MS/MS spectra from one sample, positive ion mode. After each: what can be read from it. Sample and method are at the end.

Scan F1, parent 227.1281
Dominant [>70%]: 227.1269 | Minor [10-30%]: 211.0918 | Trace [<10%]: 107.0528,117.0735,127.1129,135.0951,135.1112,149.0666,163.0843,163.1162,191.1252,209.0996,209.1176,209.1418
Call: The ion is C12H19O4+. This scan alone may not settle the call. It comes off at 3.7 min.

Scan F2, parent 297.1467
Dominant [>70%]: 133.0639 [C9H9O+] | Major [30-70%]: 107.0501 [C7H7O+],191.1120,297.1492 [precursor] | Minor [10-30%]: 133.0239,134.0700,149.0612 [C9H9O2+],164.0411,165.0959,177.0718 [C14H9+],177.0962,192.1135,279.2308,295.1517
Call: Best ion formula, uncertain: C19H21O3+. It comes off at 3.7 min.

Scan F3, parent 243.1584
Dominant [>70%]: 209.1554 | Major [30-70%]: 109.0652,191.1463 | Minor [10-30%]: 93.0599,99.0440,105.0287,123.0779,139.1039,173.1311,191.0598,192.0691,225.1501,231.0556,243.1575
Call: Best ion formula, uncertain: C13H23O4+. This scan alone may not settle the call. It comes off at 3.7 min.

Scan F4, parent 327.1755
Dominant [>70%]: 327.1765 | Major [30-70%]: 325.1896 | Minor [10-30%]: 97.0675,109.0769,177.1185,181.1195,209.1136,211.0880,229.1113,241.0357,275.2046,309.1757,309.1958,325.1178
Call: The ion is C15H28NaO6+. This ion alone may not settle the call. Much of the strong signal is not assigned to this ion. It comes off at 3.7 min.

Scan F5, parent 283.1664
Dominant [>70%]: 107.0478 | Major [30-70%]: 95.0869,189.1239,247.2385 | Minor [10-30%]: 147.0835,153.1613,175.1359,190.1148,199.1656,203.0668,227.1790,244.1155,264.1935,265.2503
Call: By mass alone: 95.0869 C7H11+. No confident formula. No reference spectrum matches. It comes off at 3.7 min.

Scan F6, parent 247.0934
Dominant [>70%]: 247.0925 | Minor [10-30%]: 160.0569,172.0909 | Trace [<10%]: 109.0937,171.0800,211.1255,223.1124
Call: Best ion formula, uncertain: C12H16NaO4+. This ion alone may not settle the call. It comes off at 3.7 min.

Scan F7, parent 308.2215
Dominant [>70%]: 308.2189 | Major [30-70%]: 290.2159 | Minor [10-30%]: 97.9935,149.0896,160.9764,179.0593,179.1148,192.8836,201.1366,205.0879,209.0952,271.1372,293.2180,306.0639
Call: Best ion formula, uncertain: C18H30NO3+. This scan alone may not settle the call. It comes off at 3.8 min.

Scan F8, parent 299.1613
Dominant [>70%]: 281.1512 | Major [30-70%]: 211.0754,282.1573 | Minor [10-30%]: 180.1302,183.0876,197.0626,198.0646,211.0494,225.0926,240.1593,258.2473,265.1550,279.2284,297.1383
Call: Best ion formula, uncertain: C19H23O3+. This scan alone may not settle the call. Much of the strong signal is not assigned to this ion. It comes off at 3.8 min.

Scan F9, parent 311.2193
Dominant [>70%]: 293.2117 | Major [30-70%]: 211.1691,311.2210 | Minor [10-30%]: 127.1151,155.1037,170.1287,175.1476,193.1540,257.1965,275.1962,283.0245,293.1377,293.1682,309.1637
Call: Best ion formula, uncertain: C18H31O4+. This scan alone may not settle the call. Much of the strong signal is not assigned to this ion. It comes off at 3.8 min.

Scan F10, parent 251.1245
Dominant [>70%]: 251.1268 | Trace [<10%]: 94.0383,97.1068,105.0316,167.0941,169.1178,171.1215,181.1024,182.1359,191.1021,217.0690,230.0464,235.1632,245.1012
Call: Best ion formula, uncertain: C12H20NaO4+. This ion alone may not settle the call. It comes off at 3.8 min.

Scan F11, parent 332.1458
Dominant [>70%]: 149.0603 [C9H9O2+] | Minor [10-30%]: 150.0664,209.1201,295.1942,299.0779 | Trace [<10%]: 85.0950,105.0336 [C7H5O+],160.9766,167.0663,179.1180,197.0711,291.1393,313.2063,313.2527
Call: C18H22NO5+; most likely C18H21NO5 as [M+H]+. No structure assigned. This scan alone may not settle the call. It comes off at 3.8 min.
Structure candidates for C18H18O5 [M+NH4]+, most likely first: 0.13 Diethylene glycol dibenzoate, O=C(OCCOCCOC(=O)c1ccccc1)c1ccccc1 | 0.87 something else

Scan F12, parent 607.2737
Dominant [>70%]: 163.0586 [C6H11O5+],247.0809 [C10H15O7+],337.0984 | Major [30-70%]: 127.0413,145.0517,187.0611 [C8H11O5+],307.1025 [C12H19O9+],307.1691 [C21H23O2+],365.1300,373.1833 [C18H29O8+],374.1832,607.2825 [precursor] | Minor [10-30%]: 103.0389 [C4H7O3+],391.1622 [C17H27O10+]
Call: C31H43O12+; most likely C31H42O12 as [M+H]+. No structure assigned. This scan alone may not settle the call. It comes off at 3.9 min.

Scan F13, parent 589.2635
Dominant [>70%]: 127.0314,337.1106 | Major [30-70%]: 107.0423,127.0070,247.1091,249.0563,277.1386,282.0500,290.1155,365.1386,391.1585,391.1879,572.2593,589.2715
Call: Best ion formula, uncertain: C31H41O11+. This ion alone may not settle the call. It comes off at 3.9 min.

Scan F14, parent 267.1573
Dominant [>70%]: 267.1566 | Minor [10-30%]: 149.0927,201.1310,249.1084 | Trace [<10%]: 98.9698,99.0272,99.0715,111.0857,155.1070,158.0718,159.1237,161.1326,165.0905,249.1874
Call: Best ion formula, uncertain: C15H23O4+. This scan alone may not settle the call. It comes off at 3.9 min.

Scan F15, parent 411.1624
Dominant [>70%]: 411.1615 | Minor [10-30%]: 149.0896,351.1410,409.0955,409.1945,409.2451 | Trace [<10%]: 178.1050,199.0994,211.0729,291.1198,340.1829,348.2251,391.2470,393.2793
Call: Precursor loses C2H4O2 to 351.1410. No confident formula. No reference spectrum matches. It comes off at 3.9 min.

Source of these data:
Species: Homo sapiens
Acquired on: maXis
Method: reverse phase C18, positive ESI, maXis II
Material: skin swab
Clinical group: deceased
Treatment: decomposition of donor body outdoors
Extract: 80% methanol
Study: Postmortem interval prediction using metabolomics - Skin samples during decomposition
